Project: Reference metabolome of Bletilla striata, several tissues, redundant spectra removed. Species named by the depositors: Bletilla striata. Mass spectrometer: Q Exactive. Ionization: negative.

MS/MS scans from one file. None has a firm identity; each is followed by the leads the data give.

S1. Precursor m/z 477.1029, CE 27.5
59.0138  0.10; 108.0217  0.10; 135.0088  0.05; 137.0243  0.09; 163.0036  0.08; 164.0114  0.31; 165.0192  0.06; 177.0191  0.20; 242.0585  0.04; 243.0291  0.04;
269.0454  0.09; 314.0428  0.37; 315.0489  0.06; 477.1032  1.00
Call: Ion formula probably C22H21O12-. Confidence 0.79.
Fragment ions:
m/z 59.0138 C2H3O2-
m/z 108.0217 C6H4O2-•
m/z 137.0243 C7H5O3-
m/z 165.0192 C8H5O4-
m/z 177.0191 C9H5O4-
m/z 242.0585 C14H10O4-•
m/z 477.1032 precursor

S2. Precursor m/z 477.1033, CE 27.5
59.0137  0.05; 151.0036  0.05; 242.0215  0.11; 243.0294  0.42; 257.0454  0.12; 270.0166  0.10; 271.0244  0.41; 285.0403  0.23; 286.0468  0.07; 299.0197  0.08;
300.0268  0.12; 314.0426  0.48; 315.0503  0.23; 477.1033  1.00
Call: Ion formula probably C22H21O12-. The call may need more than this one scan.

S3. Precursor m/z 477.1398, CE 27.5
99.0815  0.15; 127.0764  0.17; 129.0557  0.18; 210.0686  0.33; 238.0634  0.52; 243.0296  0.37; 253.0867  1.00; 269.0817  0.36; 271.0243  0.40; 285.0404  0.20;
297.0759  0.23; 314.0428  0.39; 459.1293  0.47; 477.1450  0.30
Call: The ion is C23H25O11-.

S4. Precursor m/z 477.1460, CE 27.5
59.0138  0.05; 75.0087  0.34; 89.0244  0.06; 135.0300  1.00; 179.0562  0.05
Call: Ion formula probably C16H29O16-. Confidence 0.57.
Fragment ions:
m/z 59.0138 C2H3O2-
m/z 75.0087 C2H3O3-
m/z 89.0244 C3H5O3-
m/z 135.0300 C4H7O5-
m/z 179.0562 C6H11O6-

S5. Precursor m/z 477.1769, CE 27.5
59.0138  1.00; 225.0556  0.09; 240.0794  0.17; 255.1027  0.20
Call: Ion formula probably C24H29O10-. Confidence 0.81.
Fragment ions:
m/z 59.0138 C2H3O2-
m/z 225.0556 C14H9O3-
m/z 240.0794 C15H12O3-•
m/z 255.1027 C16H15O3-

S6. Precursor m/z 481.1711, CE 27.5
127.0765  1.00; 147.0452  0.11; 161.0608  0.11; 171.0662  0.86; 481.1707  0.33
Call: [M-H]- of C23H30O11; a weak lead is CC(C)CC(CC(=O)O)(OC1OC(COC(=O)C=Cc2ccccc2)C(O)C(O)C1O)C(=O)O or something close to it. Class: Fatty Acyls. Confidence 0.52.
Ranked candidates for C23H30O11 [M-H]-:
CC(C)CC(CC(=O)O)(OC1OC(COC(=O)C=Cc2ccccc2)C(O)C(O)C1O)C(=O)O (41%)
CC(C)CC(CC(=O)O)(OC1OC(CO)C(OC(=O)C=Cc2ccccc2)C(O)C1O)C(=O)O (17%)
CC(C)CC(CC(=O)O)(OC1OC(CO)C(O)C(OC(=O)C=Cc2ccccc2)C1O)C(=O)O (14%)
not listed (28%)
Fragment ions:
m/z 127.0765 C7H11O2-
m/z 147.0452 C9H7O2-
m/z 161.0608 C10H9O2-
m/z 171.0662 C8H11O4-
m/z 481.1707 precursor

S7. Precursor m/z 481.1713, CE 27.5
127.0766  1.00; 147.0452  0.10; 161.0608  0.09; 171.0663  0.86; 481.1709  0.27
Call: [M-H]- of C23H30O11; a weak lead is CC(C)CC(CC(=O)O)(OC1OC(COC(=O)C=Cc2ccccc2)C(O)C(O)C1O)C(=O)O or something close to it. Confidence 0.52.
Ranked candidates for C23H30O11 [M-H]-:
CC(C)CC(CC(=O)O)(OC1OC(COC(=O)C=Cc2ccccc2)C(O)C(O)C1O)C(=O)O (41%)
CC(C)CC(CC(=O)O)(OC1OC(CO)C(OC(=O)C=Cc2ccccc2)C(O)C1O)C(=O)O (17%)
CC(C)CC(CC(=O)O)(OC1OC(CO)C(O)C(OC(=O)C=Cc2ccccc2)C1O)C(=O)O (14%)
not listed (28%)
Fragment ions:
m/z 127.0766 C7H11O2-
m/z 147.0452 C9H7O2-
m/z 161.0608 C10H9O2-
m/z 171.0663 C8H11O4-
m/z 481.1709 precursor

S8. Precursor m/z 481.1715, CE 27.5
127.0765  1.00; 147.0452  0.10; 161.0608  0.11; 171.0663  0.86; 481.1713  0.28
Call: [M-H]- of C23H30O11; a weak lead is CC(C)CC(CC(=O)O)(OC1OC(COC(=O)C=Cc2ccccc2)C(O)C(O)C1O)C(=O)O or something close to it. Class: Fatty Acyls. Confidence 0.52.
Ranked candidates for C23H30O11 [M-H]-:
CC(C)CC(CC(=O)O)(OC1OC(COC(=O)C=Cc2ccccc2)C(O)C(O)C1O)C(=O)O (41%)
CC(C)CC(CC(=O)O)(OC1OC(CO)C(OC(=O)C=Cc2ccccc2)C(O)C1O)C(=O)O (17%)
CC(C)CC(CC(=O)O)(OC1OC(CO)C(O)C(OC(=O)C=Cc2ccccc2)C1O)C(=O)O (14%)
not listed (28%)
Fragment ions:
m/z 127.0765 C7H11O2-
m/z 147.0452 C9H7O2-
m/z 161.0608 C10H9O2-
m/z 171.0663 C8H11O4-
m/z 481.1713 precursor
